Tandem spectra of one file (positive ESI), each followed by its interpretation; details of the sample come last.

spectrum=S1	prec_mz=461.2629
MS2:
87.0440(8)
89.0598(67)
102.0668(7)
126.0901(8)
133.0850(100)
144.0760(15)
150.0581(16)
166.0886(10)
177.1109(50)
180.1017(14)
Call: Low-mass fragments fit 144.0760 C5H10N3O2+, 89.0598 C4H9O2+, 87.0440 C4H7O2+. Commonly read as 89.0598 (polyethylene glycol unit), though other structures fit. Formula: undetermined. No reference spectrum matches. Elutes at 3.8 min.

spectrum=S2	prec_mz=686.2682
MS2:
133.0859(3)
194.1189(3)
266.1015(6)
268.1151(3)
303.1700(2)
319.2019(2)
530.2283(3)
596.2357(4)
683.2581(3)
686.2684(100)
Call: Formula: undetermined. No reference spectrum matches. Elutes at 4.6 min.

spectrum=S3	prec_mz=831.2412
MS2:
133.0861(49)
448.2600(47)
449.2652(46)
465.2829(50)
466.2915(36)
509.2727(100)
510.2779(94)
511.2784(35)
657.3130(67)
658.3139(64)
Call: Formula: undetermined. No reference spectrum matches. Elutes at 4.8 min.

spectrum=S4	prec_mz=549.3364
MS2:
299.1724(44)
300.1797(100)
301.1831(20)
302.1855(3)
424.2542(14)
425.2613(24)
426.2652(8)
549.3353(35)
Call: Tentative composition C32H43N4O4+. The selected precursor is its M+2 isotope peak. (p = 0.52). Elutes at 4.5 min.

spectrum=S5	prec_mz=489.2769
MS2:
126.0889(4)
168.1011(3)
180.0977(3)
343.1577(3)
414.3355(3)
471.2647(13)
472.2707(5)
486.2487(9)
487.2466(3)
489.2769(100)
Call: Mass differences fit H2O to 471.2647. Formula: undetermined. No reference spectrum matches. Elutes at 4.3 min.

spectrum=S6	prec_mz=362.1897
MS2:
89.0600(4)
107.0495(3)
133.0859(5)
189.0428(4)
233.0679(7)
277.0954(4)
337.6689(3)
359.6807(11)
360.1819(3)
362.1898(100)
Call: Low-mass fragments fit 89.0600 C4H9O2+. Commonly read as 89.0600 (polyethylene glycol unit), though other structures fit. Formula: undetermined. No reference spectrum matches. Elutes at 3.5 min.

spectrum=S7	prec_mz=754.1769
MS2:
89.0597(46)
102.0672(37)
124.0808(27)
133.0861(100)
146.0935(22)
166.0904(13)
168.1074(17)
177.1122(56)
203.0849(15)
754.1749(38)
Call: Low-mass fragments fit 89.0597 C4H9O2+. Commonly read as 89.0597 (polyethylene glycol unit), though other structures fit. Formula: undetermined. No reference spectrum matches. Elutes at 4.7 min.

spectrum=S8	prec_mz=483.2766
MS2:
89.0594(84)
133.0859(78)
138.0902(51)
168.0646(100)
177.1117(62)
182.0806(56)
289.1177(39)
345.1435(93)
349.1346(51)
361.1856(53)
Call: Low-mass fragments fit 89.0594 C4H9O2+. Commonly read as 89.0594 (polyethylene glycol unit), though other structures fit. Formula: undetermined. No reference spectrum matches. Elutes at 3.8 min.

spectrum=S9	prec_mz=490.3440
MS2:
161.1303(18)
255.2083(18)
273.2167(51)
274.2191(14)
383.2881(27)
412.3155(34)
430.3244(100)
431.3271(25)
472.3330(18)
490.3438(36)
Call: Mass differences fit H2O to 472.3330, C2H4O2 to 430.3244. Formula: undetermined. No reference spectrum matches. Elutes at 4.6 min.

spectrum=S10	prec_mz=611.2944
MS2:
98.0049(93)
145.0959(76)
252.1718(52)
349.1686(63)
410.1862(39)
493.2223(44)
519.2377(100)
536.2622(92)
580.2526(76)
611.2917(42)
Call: Mass differences fit CH5N to 580.2526, C2H5NO2 to 536.2622. Low-mass fragments fit 145.0959 C6H13N2O2+. Formula: undetermined. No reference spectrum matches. Elutes at 4.2 min.

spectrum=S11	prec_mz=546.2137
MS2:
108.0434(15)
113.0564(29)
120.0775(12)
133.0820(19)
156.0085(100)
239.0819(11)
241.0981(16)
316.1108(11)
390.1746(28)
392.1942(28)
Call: Formula: undetermined. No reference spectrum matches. Elutes at 4.9 min.

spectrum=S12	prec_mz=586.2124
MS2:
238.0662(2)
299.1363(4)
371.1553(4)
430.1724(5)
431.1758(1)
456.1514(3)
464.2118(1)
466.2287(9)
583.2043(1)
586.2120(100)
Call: Candidate ion formulas, none certain: C26H36NO14+ 0.37. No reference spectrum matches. Elutes at 4.5 min.

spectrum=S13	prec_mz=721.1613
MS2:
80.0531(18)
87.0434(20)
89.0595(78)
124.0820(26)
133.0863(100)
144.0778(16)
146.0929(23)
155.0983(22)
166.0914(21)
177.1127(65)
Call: Low-mass fragments fit 89.0595 C4H9O2+, 87.0434 C4H7O2+. Commonly read as 89.0595 (polyethylene glycol unit), though other structures fit. Formula: undetermined. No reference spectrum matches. Elutes at 4.7 min.

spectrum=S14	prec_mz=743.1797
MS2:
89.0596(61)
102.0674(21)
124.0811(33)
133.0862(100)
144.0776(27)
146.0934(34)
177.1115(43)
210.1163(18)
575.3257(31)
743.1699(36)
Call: Low-mass fragments fit 89.0596 C4H9O2+. Commonly read as 89.0596 (polyethylene glycol unit), though other structures fit. Formula: undetermined. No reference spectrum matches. Elutes at 4.7 min.

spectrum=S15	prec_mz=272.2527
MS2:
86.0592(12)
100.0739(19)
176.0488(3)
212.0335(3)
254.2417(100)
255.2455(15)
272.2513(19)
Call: Mass differences fit H2O to 254.2417. Formula: undetermined. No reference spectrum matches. Elutes at 5.1 min.

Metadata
Organism or sample type: Homo sapiens
Mass spectrometer: maXis
Preparation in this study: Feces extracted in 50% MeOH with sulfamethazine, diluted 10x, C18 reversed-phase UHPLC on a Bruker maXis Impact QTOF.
Extract: 50% methanol
Clinical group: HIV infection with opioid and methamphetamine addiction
Material: feces
Method: C18 RP-UHPLC, Bruker maXis Impact
Treatment: no buffer
Project: SEED - HNRC MIBI HIV fecal samples 04042019
